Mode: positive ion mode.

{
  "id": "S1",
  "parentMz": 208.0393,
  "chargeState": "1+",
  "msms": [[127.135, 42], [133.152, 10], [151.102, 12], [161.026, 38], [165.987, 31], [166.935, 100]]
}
Reads as inorganic or metal-containing ion. tR 15.1 min.

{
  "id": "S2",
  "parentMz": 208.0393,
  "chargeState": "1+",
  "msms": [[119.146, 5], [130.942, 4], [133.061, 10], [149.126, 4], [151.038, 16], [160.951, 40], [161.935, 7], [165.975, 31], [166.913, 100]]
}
Reads as inorganic or metal-containing ion. A better scan would help confirm this. tR 15.1 min.

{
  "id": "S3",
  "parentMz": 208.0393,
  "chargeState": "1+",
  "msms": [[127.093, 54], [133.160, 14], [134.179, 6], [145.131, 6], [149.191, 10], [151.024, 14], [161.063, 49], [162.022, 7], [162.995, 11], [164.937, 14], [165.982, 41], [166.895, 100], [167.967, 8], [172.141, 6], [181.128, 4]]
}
Reads as inorganic or metal-containing ion. A better scan would help confirm this. tR 15.2 min.

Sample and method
Organism or sample type: Thalassiosira pseudonana
Mass spectrometer: Thermo Scientific LTQ FT Ultra
Extract: 90:10 water:acetonitrile
Method: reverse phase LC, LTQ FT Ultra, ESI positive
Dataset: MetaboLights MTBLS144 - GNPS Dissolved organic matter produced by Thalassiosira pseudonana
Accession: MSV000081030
